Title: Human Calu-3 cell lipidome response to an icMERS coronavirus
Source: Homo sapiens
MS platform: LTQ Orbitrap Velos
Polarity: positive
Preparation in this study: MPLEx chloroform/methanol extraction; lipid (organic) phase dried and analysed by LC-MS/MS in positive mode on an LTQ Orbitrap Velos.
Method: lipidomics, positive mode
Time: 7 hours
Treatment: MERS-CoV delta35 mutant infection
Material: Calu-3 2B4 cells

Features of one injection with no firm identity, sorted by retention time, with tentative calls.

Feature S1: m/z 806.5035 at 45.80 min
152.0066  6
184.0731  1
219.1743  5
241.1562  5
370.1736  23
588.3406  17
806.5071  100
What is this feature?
[M+Na]+ of C48H69N3O6; a weak lead is CC(C)Cc1cc(Cn2c(=O)n(Cc3cc(CC(C)C)c(O)c(C(C)(C)C)c3)c(=O)n(Cc3cc(CC(C)C)c(O)c(C(C)(C)C)c3)c2=O)cc(C(C)(C)C)c1O or something close to it. Likely class: Benzene and substituted derivatives. (p = 0.51).
Chance of each structure for C48H69N3O6 [M+Na]+: Irganox 3114, CC(C)(C)c1cc(Cn2c(=O)n(Cc3cc(C(C)(C)C)c(O)c(C(C)(C)C)c3)c(=O)n(Cc3cc(C(C)(C)C)c(O)c(C(C)(C)C)c3)c2=O)cc(C(C)(C)C)c1O, p=30%; CC(C)Cc1cc(Cn2c(=O)n(Cc3cc(CC(C)C)c(O)c(C(C)(C)C)c3)c(=O)n(Cc3cc(CC(C)C)c(O)c(C(C)(C)C)c3)c2=O)cc(C(C)(C)C)c1O, p=3%; none of these, p=67%

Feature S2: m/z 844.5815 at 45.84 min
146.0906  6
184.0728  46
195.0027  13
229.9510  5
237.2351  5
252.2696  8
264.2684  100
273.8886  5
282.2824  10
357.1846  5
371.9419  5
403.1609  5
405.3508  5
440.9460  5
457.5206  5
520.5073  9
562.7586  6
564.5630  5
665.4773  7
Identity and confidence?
A weak lead: PE 44:8, C49H82NO8P, [M+H]+. This scan alone may not settle the call. (p = 0.68)

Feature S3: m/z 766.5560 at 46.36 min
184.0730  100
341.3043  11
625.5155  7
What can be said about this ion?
Tentative composition C40H81NO10P+. This scan alone may not settle the call. (p = 0.72)

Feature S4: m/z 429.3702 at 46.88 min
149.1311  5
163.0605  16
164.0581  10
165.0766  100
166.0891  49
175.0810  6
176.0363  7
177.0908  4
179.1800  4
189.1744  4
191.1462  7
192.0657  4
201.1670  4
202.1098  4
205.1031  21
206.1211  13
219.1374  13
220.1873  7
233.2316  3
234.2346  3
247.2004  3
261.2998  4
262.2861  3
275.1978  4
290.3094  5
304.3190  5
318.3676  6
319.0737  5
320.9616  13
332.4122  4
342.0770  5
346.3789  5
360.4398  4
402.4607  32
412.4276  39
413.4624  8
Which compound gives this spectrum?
The ion is C29H49O2+. This scan alone may not settle the call. Some main peaks are unassigned, so the spectrum may be mixed.

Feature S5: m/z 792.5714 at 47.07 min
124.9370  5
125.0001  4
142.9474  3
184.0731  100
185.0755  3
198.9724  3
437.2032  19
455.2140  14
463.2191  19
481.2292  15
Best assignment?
C42H83NO10P+; most likely C42H82NO10P as [M+H]+. No structure assigned. Likely class: Glycerophospholipids. (p = 0.74)

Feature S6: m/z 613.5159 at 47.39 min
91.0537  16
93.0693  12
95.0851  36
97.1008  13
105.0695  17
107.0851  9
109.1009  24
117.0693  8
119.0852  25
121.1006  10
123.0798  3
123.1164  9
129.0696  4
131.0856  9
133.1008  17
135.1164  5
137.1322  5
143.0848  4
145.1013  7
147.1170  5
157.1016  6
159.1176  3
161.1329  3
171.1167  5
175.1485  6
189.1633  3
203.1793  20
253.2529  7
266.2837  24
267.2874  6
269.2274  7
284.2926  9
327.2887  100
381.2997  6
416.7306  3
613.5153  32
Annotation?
Tentative composition C40H69O4+.

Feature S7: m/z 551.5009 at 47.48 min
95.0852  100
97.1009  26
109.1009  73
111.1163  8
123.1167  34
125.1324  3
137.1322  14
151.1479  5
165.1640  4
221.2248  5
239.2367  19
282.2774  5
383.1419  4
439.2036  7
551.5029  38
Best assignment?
The ion is C35H67O4+. Likely class: Glycerolipids. (p = 1.00)

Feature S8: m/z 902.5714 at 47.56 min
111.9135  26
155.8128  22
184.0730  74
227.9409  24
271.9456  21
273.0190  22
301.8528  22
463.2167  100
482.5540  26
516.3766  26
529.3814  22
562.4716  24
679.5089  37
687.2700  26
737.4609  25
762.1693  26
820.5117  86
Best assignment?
Tentative composition C47H85NO13P+.

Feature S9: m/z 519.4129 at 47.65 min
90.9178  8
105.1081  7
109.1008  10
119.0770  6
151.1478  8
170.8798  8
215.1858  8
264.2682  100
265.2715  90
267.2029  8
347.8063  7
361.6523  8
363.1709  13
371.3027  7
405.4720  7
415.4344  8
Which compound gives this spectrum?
Tentative composition C31H55N2O4+. This scan alone may not settle the call.

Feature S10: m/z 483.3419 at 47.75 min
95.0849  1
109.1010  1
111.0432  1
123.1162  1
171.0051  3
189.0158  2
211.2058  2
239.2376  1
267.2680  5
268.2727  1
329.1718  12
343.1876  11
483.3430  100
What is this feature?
[M+Na]+ of C29H48O4; a weak lead is 2-O-(8-methylnonyl) 1-O-undecyl benzene-1,2-dicarboxylate, CCCCCCCCCCCOC(=O)c1ccccc1C(=O)OCCCCCCCC(C)C or something close to it. Likely class: Benzene and substituted derivatives. (p = 0.52).
Chance of each structure for C29H48O4 [M+Na]+: 1-O-decyl 2-O-undecyl benzene-1,2-dicarboxylate, CCCCCCCCCCCOC(=O)c1ccccc1C(=O)OCCCCCCCCCC, p=27%; 1-O-decyl 2-O-(9-methyldecyl) benzene-1,2-dicarboxylate, CCCCCCCCCCOC(=O)c1ccccc1C(=O)OCCCCCCCCC(C)C, p=10%; CC(C)CCCCCCCCOC(=O)c1ccccc1C(=O)OCCCCCCCC(C)C, p=7%; 2-O-(8-methylnonyl) 1-O-undecyl benzene-1,2-dicarboxylate, CCCCCCCCCCCOC(=O)c1ccccc1C(=O)OCCCCCCCC(C)C, p=5%; none of these, p=51%

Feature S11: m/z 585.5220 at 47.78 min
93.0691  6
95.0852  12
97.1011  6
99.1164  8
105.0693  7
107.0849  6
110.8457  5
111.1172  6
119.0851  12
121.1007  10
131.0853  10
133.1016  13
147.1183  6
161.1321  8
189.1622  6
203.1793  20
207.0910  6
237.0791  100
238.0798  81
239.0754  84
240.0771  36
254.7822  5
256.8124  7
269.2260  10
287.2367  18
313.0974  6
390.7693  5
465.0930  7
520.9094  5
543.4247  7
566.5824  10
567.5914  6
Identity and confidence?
Tentative composition C39H69O3+. This scan alone may not settle the call.

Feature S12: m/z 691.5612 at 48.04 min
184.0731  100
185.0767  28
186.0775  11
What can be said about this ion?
Likely inorganic or metal-containing ion. This scan alone may not settle the call. (p = 0.78)

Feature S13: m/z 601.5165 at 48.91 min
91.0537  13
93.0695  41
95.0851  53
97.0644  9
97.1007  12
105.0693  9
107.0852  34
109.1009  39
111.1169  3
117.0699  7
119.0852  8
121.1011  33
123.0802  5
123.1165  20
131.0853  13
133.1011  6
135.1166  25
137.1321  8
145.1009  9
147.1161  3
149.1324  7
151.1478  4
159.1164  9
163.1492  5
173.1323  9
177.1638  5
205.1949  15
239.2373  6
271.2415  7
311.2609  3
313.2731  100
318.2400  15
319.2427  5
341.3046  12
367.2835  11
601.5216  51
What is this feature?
Tentative composition C39H69O4+.

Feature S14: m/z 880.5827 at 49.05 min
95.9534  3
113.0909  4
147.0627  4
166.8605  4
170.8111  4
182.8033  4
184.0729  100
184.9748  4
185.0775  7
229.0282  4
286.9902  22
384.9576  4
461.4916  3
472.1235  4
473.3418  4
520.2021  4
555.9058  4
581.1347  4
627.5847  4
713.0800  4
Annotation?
Tentative composition C45H87NO13P+. Another ion of the same compound would help confirm this. (p = 0.55)

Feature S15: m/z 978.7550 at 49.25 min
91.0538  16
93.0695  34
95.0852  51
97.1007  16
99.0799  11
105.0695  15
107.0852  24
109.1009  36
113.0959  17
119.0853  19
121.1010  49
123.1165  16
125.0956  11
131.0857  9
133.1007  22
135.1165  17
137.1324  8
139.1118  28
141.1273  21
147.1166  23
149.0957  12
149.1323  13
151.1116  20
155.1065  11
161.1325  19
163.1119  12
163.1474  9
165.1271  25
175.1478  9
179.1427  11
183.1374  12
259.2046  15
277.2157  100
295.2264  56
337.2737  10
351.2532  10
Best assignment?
C57H104NO11+; most likely C57H100O11 as [M+NH4]+. No structure assigned. Likely class: Glycerolipids. (p = 0.76)
